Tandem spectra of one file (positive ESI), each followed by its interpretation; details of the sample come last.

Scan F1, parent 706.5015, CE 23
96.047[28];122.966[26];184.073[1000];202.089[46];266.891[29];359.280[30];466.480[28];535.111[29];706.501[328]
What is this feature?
Best ion formula, uncertain: C37H73NO9P+. RT 5.6 min.
Peak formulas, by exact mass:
- 706.501 = C37H73NO9P+ precursor
- 184.073 = C5H15NO4P+

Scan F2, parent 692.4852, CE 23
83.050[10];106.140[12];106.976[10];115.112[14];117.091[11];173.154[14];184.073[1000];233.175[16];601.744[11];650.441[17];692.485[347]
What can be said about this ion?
Best ion formula, uncertain: C36H71NO9P+. This scan alone may not settle the call. RT 5.6 min.
Peak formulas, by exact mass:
- 692.485 = C36H71NO9P+ precursor
- 184.073 = C5H15NO4P+

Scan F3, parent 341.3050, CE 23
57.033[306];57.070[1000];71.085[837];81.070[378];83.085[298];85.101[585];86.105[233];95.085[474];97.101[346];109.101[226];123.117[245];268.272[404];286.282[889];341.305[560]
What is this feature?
Probably MG 18:0, C21H42O4, as [M+H-H2O]+. RT 5.6 min.
Peak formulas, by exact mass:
- 341.305 = C21H41O3+ precursor
- 123.117 = C9H15+
- 109.101 = C8H13+
- 97.101 = C7H13+
- 95.085 = C7H11+
- 85.101 = C6H13+
- 83.085 = C6H11+
- 81.070 = C6H9+
- 71.085 = C5H11+
- 57.070 = C4H9+
- 57.033 = C3H5O+

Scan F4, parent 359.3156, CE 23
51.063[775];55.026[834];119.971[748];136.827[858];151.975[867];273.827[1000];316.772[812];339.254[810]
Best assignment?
Best ion formula, uncertain: C21H43O4+. Much of the strong signal is not assigned to this ion. RT 5.6 min.

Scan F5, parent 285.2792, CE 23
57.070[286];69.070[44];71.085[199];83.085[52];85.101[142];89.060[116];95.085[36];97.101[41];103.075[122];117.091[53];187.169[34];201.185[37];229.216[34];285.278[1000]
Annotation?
[M+H]+ of C18H36O2; a weak lead is stearic acid, CCCCCCCCCCCCCCCCCC(=O)O or something close to it. The spectrum may be mixed. RT 5.6 min.
Chance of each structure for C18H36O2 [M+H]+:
- stearic acid, CCCCCCCCCCCCCCCCCC(=O)O (0.51)
- ethyl hexadecanoate, CCCCCCCCCCCCCCCC(=O)OCC (0.06)
- other (0.43)
Peak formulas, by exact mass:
- 285.278 = C18H37O2+ precursor
- 229.216 = C14H29O2+ (loss of C4H8)
- 201.185 = C12H25O2+ (loss of C6H12)
- 187.169 = C11H23O2+ (loss of C7H14)
- 117.091 = C6H13O2+
- 103.075 = C5H11O2+
- 97.101 = C7H13+
- 95.085 = C7H11+
- 85.101 = C6H13+
- 83.085 = C6H11+
- 71.085 = C5H11+
- 69.070 = C5H9+
- 57.070 = C4H9+

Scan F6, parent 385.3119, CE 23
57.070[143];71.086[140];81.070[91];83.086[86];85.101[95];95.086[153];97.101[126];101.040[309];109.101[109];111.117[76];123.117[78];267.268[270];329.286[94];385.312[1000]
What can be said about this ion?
No confident formula. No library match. RT 5.6 min.

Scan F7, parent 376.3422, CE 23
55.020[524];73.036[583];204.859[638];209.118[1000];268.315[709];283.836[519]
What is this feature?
Best ion formula, uncertain: C21H46NO4+. Much of the strong signal is not assigned to this ion. RT 5.6 min.

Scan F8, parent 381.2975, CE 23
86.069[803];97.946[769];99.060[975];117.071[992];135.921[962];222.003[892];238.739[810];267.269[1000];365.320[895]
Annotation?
Best ion formula, uncertain: C21H42NaO4+. Another ion of the same compound would help confirm this. Much of the strong signal is not assigned to this ion. RT 5.7 min.

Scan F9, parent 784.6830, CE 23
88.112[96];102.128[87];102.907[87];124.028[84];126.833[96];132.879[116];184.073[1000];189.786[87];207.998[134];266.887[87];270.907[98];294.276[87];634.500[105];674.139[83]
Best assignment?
No confident formula. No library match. RT 5.7 min.

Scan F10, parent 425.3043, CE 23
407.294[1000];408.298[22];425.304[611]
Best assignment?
Best ion formula, uncertain: C28H41O3+. This scan alone may not settle the call. RT 5.7 min.
Chance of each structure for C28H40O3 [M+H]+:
- 9alpha,11alpha-dihydroxyergosta-4,6,8(14),22-tetraen-3-one, CC(C)C(C)C=CC(C)C1CCC2=C3C=CC4=CC(=O)CCC4(C)C3(O)C(O)CC21C (0.12)
- 9alpha,15alpha-dihydroxyergosta-4,6,8(14),22-tetraene-3-one, CC(C)C(C)C=CC(C)C1CC(O)C2=C3C=CC4=CC(=O)CCC4(C)C3(O)CCC21C (0.05)
- other (0.83)
Peak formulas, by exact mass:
- 425.304 = C28H41O3+ precursor
- 407.294 = C28H39O2+ (loss of H2O)

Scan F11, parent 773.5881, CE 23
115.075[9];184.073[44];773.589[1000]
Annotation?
Best ion formula, uncertain: C43H83NO8P+. RT 5.7 min.

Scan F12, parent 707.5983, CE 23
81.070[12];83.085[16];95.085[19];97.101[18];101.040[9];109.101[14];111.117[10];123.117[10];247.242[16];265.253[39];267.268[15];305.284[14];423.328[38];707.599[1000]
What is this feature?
No confident formula. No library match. RT 5.7 min.

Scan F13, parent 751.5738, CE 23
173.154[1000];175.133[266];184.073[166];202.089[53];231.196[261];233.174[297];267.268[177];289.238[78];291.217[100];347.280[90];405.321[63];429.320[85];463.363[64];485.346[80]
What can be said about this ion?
Reads as multiply charged ion. Another ion of the same compound would help confirm this. The spectrum may be mixed. RT 5.7 min.

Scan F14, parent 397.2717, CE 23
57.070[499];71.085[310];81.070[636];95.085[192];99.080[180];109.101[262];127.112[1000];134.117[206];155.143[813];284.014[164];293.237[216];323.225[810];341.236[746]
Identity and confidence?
Best ion formula, uncertain: C21H42KO4+. Another ion of the same compound would help confirm this. RT 5.7 min.
Peak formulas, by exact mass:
- 155.143 = C10H19O+
- 127.112 = C8H15O+
- 109.101 = C8H13+
- 99.080 = C6H11O+
- 95.085 = C7H11+
- 81.070 = C6H9+
- 71.085 = C5H11+
- 57.070 = C4H9+

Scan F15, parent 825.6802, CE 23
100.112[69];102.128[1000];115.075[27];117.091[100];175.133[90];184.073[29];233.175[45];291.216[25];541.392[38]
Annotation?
No confident formula. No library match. The spectrum may be mixed. RT 5.7 min.

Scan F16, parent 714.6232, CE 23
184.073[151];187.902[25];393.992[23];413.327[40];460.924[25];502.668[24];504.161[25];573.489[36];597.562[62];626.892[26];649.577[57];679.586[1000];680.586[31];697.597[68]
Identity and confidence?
Ion C42H84NO7+, likely [M+NH4]+ of C42H80O7; structure open. RT 5.7 min.
Peak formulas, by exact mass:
- 697.597 = C42H81O7+ (loss of NH3)
- 679.586 = C42H79O6+ (loss of H2O + NH3)
- 649.577 = C41H77O5+ (loss of CH7NO2)
- 597.562 = C41H73O2+
- 413.327 = C24H45O5+
- 184.073 = C9H12O4+•

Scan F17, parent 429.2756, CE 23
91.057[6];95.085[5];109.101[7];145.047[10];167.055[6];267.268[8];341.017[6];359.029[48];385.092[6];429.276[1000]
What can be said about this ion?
Reads as siloxane background ion. RT 5.7 min.

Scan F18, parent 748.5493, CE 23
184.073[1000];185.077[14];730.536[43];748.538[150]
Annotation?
Ion C40H79NO9P+, likely [M+H]+ of C40H78NO9P; structure open. RT 5.7 min.
Peak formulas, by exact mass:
- 730.536 = C40H77NO8P+ (loss of H2O)
- 184.073 = C5H15NO4P+

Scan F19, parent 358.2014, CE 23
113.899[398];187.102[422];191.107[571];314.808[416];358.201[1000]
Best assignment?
Ion formula C21H28NO4+; adduct and structure open. RT 5.7 min.

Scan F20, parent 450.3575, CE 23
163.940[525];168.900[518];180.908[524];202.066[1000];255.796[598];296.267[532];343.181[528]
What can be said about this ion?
Best ion formula, uncertain: C27H48NO4+. The spectrum may be mixed. RT 5.7 min.

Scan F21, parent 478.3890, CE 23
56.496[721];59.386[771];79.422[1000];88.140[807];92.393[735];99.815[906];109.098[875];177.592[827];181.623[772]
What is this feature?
Ion formula C29H52NO4+; adduct and structure open. This scan alone may not settle the call. Much of the strong signal is not assigned to this ion. RT 5.7 min.

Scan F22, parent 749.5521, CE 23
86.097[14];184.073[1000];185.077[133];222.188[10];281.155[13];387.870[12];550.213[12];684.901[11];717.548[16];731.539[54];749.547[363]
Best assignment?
Probably PS O-34:1, C40H78NO9P, as [M+H]+. The selected precursor is its M+1 isotope peak. RT 5.7 min.

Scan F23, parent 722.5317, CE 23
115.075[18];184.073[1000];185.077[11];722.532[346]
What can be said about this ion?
Tentatively the lipid PS O-32:0 (C38H76NO9P, [M+H]+). RT 5.7 min.
Peak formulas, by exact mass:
- 722.532 = C38H77NO9P+ precursor
- 184.073 = C5H15NO4P+

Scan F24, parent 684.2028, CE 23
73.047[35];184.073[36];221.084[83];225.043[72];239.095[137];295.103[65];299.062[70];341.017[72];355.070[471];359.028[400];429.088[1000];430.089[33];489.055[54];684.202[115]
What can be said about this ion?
Reads as siloxane background ion. RT 5.7 min.

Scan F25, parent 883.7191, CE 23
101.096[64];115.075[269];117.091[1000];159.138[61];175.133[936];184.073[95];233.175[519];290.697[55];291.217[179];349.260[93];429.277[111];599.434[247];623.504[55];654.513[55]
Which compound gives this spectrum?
No confident formula. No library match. RT 5.8 min.

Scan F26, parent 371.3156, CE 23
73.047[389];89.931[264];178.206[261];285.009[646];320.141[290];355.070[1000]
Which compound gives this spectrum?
Reads as siloxane background ion. RT 5.8 min.

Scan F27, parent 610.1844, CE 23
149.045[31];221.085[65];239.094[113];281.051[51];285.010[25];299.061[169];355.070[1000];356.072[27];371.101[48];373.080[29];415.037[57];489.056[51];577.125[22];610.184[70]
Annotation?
Reads as siloxane background ion. RT 5.8 min.

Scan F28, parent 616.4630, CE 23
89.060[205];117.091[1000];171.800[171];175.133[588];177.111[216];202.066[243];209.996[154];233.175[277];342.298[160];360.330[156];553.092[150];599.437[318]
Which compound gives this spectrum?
[M+NH4]+ of C30H62O11; a weak lead is PPG (10), CC(O)COC(C)COC(C)COC(C)COC(C)COC(C)COC(C)COC(C)COC(C)COC(C)CO or something close to it. RT 5.8 min.
Chance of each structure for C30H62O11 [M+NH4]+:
- PPG (10), CC(O)COC(C)COC(C)COC(C)COC(C)COC(C)COC(C)COC(C)COC(C)COC(C)CO (0.18)
- CCCCCCCCCCOCCOCCOCCOCCOCCOCCOCCOCCOCCOCCO (0.05)
- CC(O)COC(C)COC(C)COC(C)COC(C)COCC(C)OCC(C)OCC(C)OCC(C)OCC(C)O (0.04)
- CCCCCCCCCCC(O)COCCOCCOCCOCCOCCOCCOCCOCCOCCO (0.03)
- other (0.70)
Peak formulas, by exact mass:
- 599.437 = C30H63O11+ (loss of NH3)
- 233.175 = C12H25O4+
- 177.111 = C8H17O4+
- 175.133 = C9H19O3+
- 117.091 = C6H13O2+
- 89.060 = C4H9O2+

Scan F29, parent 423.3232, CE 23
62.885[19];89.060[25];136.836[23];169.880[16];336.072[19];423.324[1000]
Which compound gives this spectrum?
Best ion formula, uncertain: C27H44NaO2+. Another ion of the same compound would help confirm this. RT 5.8 min.

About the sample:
Sample origin: Homo sapiens
Mass spectrometer: Thermo Orbitrap Exploris 240
Preparation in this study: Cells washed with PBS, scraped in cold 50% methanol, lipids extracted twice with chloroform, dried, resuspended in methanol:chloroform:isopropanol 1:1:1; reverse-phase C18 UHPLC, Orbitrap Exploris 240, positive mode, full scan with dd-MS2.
Material: cultured fibroblast cells
Strain: HFF-hTERT fibroblasts
Time: 48 hours post infection
Treatment: mock infection
Sample: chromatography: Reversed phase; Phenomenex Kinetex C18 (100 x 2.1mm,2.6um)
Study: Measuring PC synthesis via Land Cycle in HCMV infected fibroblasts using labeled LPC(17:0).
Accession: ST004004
